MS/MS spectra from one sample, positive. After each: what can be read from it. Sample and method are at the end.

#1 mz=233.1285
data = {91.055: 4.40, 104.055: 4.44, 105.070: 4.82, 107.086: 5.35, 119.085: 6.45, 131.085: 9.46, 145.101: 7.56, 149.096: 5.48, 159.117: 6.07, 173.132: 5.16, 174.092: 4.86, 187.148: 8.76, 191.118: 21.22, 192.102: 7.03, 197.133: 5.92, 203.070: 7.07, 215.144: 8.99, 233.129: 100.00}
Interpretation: Best ion formula, uncertain: C13H17N2O2+. Estimated probability 0.76. Retention 4.9 min.
Peaks:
m/z 233.129 C13H17N2O2+ (precursor)
m/z 192.102 C11H14NO2+ loss of C2H3N
m/z 191.118 C11H15N2O+ loss of C2H2O
m/z 174.092 C11H12NO+ loss of C2H5NO
m/z 159.117 C12H15+ loss of CH2N2O2
m/z 149.096 C10H13O+ loss of C3H4N2O
m/z 145.101 C11H13+ loss of C2H4N2O2
m/z 131.085 C10H11+
m/z 119.085 C9H11+
m/z 107.086 C8H11+
m/z 105.070 C8H9+
m/z 91.055 C7H7+

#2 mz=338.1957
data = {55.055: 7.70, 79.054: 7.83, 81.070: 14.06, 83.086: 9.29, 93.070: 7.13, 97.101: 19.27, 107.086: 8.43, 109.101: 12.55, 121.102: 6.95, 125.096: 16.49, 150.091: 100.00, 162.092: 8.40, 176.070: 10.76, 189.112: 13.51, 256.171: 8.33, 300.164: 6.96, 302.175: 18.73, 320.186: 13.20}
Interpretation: Mass differences fit H2O to 320.186, 2 H2O to 302.175. Formula candidates: C18H28NO5+ (93% of fragment height). The first would be C18H27NO5 as [M+H]+. If C18H28NO5+: peaks explained: 320.186 C18H26NO4+, 302.175 C18H24NO3+, 256.171 C17H22NO+, 189.112 C9H17O4+, 176.070 C10H10NO2+, 162.092 C10H12NO+, 150.091 C9H12NO+, 125.096 C8H13O+, 121.102 C9H13+, 109.101 C8H13+, 107.086 C8H11+, 97.101 C7H13+, 93.070 C7H9+, 83.086 C6H11+, 81.070 C6H9+, 79.054 C6H7+, 55.055 C4H7+. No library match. Retention 4.7 min.

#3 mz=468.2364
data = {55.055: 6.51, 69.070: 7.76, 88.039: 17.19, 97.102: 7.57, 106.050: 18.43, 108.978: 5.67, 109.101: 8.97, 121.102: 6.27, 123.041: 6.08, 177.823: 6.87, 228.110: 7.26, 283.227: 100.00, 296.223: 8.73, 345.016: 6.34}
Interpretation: A weak lead: LPS 14:1, C20H38NO9P, [M+H]+. Estimated probability 0.57. Retention 5.4 min.
Peaks:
m/z 296.223 C17H30NO3+
m/z 283.227 C17H31O3+
m/z 121.102 C9H13+
m/z 109.101 C8H13+
m/z 106.050 C3H8NO3+
m/z 97.102 C7H13+
m/z 88.039 C3H6NO2+
m/z 69.070 C5H9+
m/z 55.055 C4H7+

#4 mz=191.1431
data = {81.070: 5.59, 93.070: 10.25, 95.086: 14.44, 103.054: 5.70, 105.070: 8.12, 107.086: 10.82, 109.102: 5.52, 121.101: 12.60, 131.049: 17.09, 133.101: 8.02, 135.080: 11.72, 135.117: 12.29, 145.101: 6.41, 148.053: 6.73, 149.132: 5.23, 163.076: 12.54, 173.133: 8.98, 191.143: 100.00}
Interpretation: The ion is C13H19O+. Estimated probability 1.00. Retention 4.7 min.
Peaks:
m/z 191.143 C13H19O+ (precursor)
m/z 173.133 C13H17+ loss of H2O
m/z 149.132 C11H17+ loss of C2H2O
m/z 145.101 C11H13+ loss of C2H6O
m/z 135.117 C10H15+ loss of C3H4O
m/z 135.080 C9H11O+ loss of C4H8
m/z 133.101 C10H13+ loss of C3H6O
m/z 121.101 C9H13+ loss of C4H6O
m/z 109.102 C8H13+ loss of C5H6O
m/z 107.086 C8H11+ loss of C5H8O
m/z 105.070 C8H9+ loss of C5H10O
m/z 103.054 C8H7+ loss of C5H12O
m/z 95.086 C7H11+ loss of C6H8O
m/z 93.070 C7H9+ loss of C6H10O
m/z 81.070 C6H9+

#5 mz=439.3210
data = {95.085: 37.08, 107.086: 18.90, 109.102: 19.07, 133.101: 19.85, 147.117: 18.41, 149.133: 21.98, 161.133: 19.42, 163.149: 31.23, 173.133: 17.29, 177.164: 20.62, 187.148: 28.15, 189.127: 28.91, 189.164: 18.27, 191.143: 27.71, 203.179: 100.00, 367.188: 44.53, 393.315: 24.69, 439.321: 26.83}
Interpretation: Best ion formula, uncertain: C29H43O3+. Estimated probability 0.88. Retention 4.8 min.
Peaks:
m/z 439.321 C29H43O3+ (precursor)
m/z 393.315 C28H41O+ loss of CH2O2
m/z 203.179 C15H23+
m/z 191.143 C13H19O+
m/z 189.164 C14H21+
m/z 189.127 C13H17O+
m/z 187.148 C14H19+
m/z 177.164 C13H21+
m/z 173.133 C13H17+
m/z 163.149 C12H19+
m/z 161.133 C12H17+
m/z 149.133 C11H17+
m/z 147.117 C11H15+
m/z 133.101 C10H13+
m/z 109.102 C8H13+
m/z 107.086 C8H11+
m/z 95.085 C7H11+

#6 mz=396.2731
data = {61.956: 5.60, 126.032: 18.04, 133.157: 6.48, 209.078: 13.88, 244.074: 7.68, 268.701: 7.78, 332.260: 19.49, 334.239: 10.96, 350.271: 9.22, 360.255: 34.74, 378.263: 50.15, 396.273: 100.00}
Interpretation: Best ion formula, uncertain: C22H38NO5+. Retention 5.2 min.

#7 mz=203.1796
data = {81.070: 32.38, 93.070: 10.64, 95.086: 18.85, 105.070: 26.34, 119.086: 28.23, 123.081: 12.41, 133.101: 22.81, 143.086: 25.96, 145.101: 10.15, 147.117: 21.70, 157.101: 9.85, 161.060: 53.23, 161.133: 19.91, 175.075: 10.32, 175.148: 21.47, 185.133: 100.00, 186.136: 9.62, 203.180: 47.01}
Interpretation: The ion is C15H23+. Estimated probability 0.98. Retention 4.8 min.
Peaks:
m/z 203.180 C15H23+ (precursor)
m/z 175.148 C13H19+ loss of C2H4
m/z 161.133 C12H17+ loss of C3H6
m/z 147.117 C11H15+ loss of C4H8
m/z 145.101 C11H13+ loss of C4H10
m/z 133.101 C10H13+ loss of C5H10
m/z 119.086 C9H11+ loss of C6H12
m/z 105.070 C8H9+ loss of C7H14
m/z 95.086 C7H11+
m/z 93.070 C7H9+
m/z 81.070 C6H9+

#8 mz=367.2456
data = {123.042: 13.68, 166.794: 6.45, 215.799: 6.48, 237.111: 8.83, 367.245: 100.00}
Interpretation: Best ion formula, uncertain: C19H36NaO5+. Retention 5.6 min.

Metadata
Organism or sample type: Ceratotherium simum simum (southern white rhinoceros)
MS platform: Q Exactive
Preparation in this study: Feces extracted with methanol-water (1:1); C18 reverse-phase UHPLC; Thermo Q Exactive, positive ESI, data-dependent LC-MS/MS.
Material: feces
Extract: methanol-water (1:1)
Latitude and longitude as deposited: 32.88 N, 117.23 W
Method: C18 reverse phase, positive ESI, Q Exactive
Setting: zoo
Health: healthy
Sex: female
Study: SD Zoo - Rhino fecal samples 2019
